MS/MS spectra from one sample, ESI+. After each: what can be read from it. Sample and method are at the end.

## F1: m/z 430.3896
311.295,1000 <C20H39O2+ loss of C5H13NO2>;
312.298,177;
430.389,66 <C25H52NO4+ (precursor)>
Interpretation: Tentatively bis(2-hydroxyethyl)-methyl-(2-octadecanoyloxyethyl)azanium, CCCCCCCCCCCCCCCCCC(=O)OCC[N+](C)(CCO)CCO or a related isomer (C25H52NO4, [M]+). RT = 8.9 min.
Candidates, with the chance of each: 0.62 bis(2-hydroxyethyl)-methyl-(2-octadecanoyloxyethyl)azanium, CCCCCCCCCCCCCCCCCC(=O)OCC[N+](C)(CCO)CCO as [M]+; 0.04 2-(2-prop-2-enoxyethoxy)ethyl octadecanoate, C=CCOCCOCCOC(=O)CCCCCCCCCCCCCCCCC as [M+NH4]+; 0.03 2-[2-[2-(methylamino)ethoxy]ethoxy]ethyl octadecanoate, CCCCCCCCCCCCCCCCCC(=O)OCCOCCOCCNC as [M+H]+; 0.31 none of these

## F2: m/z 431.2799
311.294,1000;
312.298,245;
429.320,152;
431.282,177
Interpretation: The ion is C26H39O5+. A better scan would help confirm this. RT = 9.0 min

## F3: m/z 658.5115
117.091,100 <C6H13O2+>;
131.071,103 <C6H11O3+>;
133.086,985;
134.090,109;
175.098,87 <C8H15O4+>;
177.113,1000;
183.211,226 <C13H27+>;
221.139,132 <C10H21O5+>;
223.157,88;
227.238,146 <C15H31O+>;
265.164,87 <C12H25O6+>;
271.263,216 <C17H35O2+>;
315.287,290 <C19H39O3+>;
371.225,91 <C16H35O9+>;
459.278,181 <C20H43O11+ loss of C13H29N>;
641.482,439 <C33H69O11+ loss of NH3>;
642.487,129;
658.508,246 <C33H72NO11+ (precursor)>
Interpretation: Tentatively C13-Alcohol-10-ethoxylate, CCCCCCCCCCCCCOCCOCCOCCOCCOCCOCCOCCOCCOCCOCCO or a related isomer (C33H68O11, [M+NH4]+). Class: Organooxygen compounds. RT = 9.1 min.
Candidates for C33H68O11 [M+NH4]+, with the chance of each: 0.41 C13-Alcohol-10-ethoxylate, CCCCCCCCCCCCCOCCOCCOCCOCCOCCOCCOCCOCCOCCOCCO; 0.04 CC(C)CCCCCCCCCCOCCOCCOCCOCCOCCOCCOCCOCCOCCOCCO; 0.55 none of these

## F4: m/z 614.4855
113.132,62 <C8H17+>;
117.092,108 <C6H13O2+>;
131.072,71;
133.087,1000;
134.089,119;
175.098,70;
177.112,576;
178.116,118;
183.211,230 <C13H27+>;
221.137,210 <C10H21O5+>;
227.238,108 <C15H31O+>;
271.263,187 <C17H35O2+>;
272.267,69;
283.172,65;
315.289,114 <C19H39O3+>;
415.251,199 <C18H39O10+ loss of C13H29N>;
597.457,324 <C31H65O10+ loss of NH3>;
614.478,73 <C31H68NO10+ (precursor)>
Interpretation: Tentatively CCCCCCCCCCCCCOCCOCCOCCOCCOCCOCCOCCOCCOCCO or a related isomer (C31H64O10, [M+NH4]+). Class: Organooxygen compounds. RT = 9.1 min.
Candidates for C31H64O10 [M+NH4]+, with the chance of each: 0.37 CCCCCCCCCCCCCOCCOCCOCCOCCOCCOCCOCCOCCOCCO; 0.06 CC(C)CCCCCCCCCCOCCOCCOCCOCCOCCOCCOCCOCCOCCO; 0.04 CCCCCCCCCCC(C)COCCOCCOCCOCCOCCOCCOCCOCCOCCO; 0.53 none of these

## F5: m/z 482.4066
89.060,81;
117.091,51 <C6H13O2+>;
127.148,110 <C9H19+>;
133.087,1000;
134.091,88;
151.093,53;
177.113,425;
178.116,91;
183.212,156 <C13H27+>;
195.124,69 <C8H19O5+>;
221.137,94;
227.236,58 <C15H31O+>;
239.148,229 <C10H23O6+>;
271.261,121;
283.176,524 <C12H27O7+ loss of C13H29N>;
284.178,104;
465.381,162 <C25H53O7+ loss of NH3>;
466.383,99
Interpretation: C25H56NO7+; most likely C25H52O7 as [M+NH4]+. No structure assigned. RT = 9.2 min.
Candidates for C25H52O7 [M+NH4]+, with the chance of each: 0.24 CCCCCCCCCCCCCOCCOCCOCCOCCOCCOCCO; 0.08 CCCCCCCCCCCC(C)OCCOCCOCCOCCOCCOCCO (in silico); 0.68 none of these

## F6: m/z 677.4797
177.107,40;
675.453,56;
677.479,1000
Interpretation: The ion is C34H70NaO11+. Another ion of the same compound would help confirm this. RT = 9.5 min

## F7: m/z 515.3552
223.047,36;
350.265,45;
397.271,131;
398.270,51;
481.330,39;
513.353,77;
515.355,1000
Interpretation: Best ion formula, uncertain: C26H52NaO8+. A better scan would help confirm this. RT = 9.6 min

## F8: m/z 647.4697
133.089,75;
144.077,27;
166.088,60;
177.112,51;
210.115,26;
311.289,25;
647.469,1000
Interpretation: Best ion formula, uncertain: C33H68NaO10+. A better scan would help confirm this. RT = 10.0 min

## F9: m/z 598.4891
111.116,76 <C8H15+>;
133.087,1000;
134.090,125;
177.113,585;
211.242,154 <C15H31+>;
221.137,153;
222.141,73;
239.147,138 <C10H23O6+>;
255.268,106 <C17H35O+>;
265.164,93 <C12H25O6+>;
299.295,105 <C19H39O2+>;
327.202,88 <C14H31O8+>;
343.323,81;
371.230,202 <C16H35O9+>;
372.233,86;
581.460,386 <C31H65O9+ loss of NH3>;
582.464,137;
598.490,129 <C31H68NO9+ (precursor)>
Interpretation: Tentatively CCCCCCCCCCCCCCCOCCOCCOCCOCCOCCOCCOCCOCCO or a related isomer (C31H64O9, [M+NH4]+). Class: Organooxygen compounds. RT = 10.1 min.
Candidates for C31H64O9 [M+NH4]+, with the chance of each: 0.41 CCCCCCCCCCCCCCCOCCOCCOCCOCCOCCOCCOCCOCCO; 0.59 none of these

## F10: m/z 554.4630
127.146,63;
133.086,1000;
134.088,61;
155.181,68;
177.113,697;
178.116,75;
195.124,114 <C8H19O5+>;
211.243,120 <C15H31+>;
221.139,100;
239.150,121 <C10H23O6+>;
265.164,64 <C12H25O6+>;
283.176,68 <C12H27O7+>;
299.291,136 <C19H39O2+>;
300.293,55;
327.201,315 <C14H31O8+>;
328.205,63;
537.439,139 <C29H61O8+ loss of NH3>;
538.440,101
Interpretation: Tentatively CCCCCCCCCCCCCCCOCCOCCOCCOCCOCCOCCOCCO or a related isomer (C29H60O8, [M+NH4]+). Class: Organooxygen compounds. RT = 10.1 min.
Candidates for C29H60O8 [M+NH4]+, with the chance of each: 0.55 CCCCCCCCCCCCCCCOCCOCCOCCOCCOCCOCCOCCO; 0.45 none of these

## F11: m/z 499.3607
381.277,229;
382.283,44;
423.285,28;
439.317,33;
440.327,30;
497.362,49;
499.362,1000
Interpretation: C26H52NaO7+; most likely C26H52O7 as [M+Na]+. No structure assigned. Class: Fatty Acyls. A better scan would help confirm this. RT = 10.5 min.
Candidates for C26H52O7 [M+Na]+, with the chance of each: 0.33 CCCCCCCCCCCCCCCC(=O)OCCOCCOCCOCCOCCO; 0.05 CCCCCCCCOCCOCCOCCOCCOCCOC(=O)CCCCCCC; 0.62 none of these

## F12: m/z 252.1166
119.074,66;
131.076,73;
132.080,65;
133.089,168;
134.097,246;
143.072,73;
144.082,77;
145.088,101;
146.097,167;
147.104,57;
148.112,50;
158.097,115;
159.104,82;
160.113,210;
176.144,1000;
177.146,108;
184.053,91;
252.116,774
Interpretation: Tentative formulas, best first: C12H18N3OS+ 0.41. RT = 14.2 min

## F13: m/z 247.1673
107.060,75 <C6H7N2+ loss of C6H12N4>;
124.088,1000 <C6H10N3+ loss of C6H9N3>;
125.091,49;
148.087,387 <C8H10N3+ loss of C4H9N3>;
165.114,149 <C8H13N4+ loss of C4H6N2>;
189.113,53 <C10H13N4+ loss of C2H6N2>
Interpretation: Best ion formula, uncertain: C12H19N6+. RT = 14.3 min

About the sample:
Study organism: Homo sapiens
Instrument: maXis
This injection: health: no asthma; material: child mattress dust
Title: Mattress Dust
Keywords: asthma
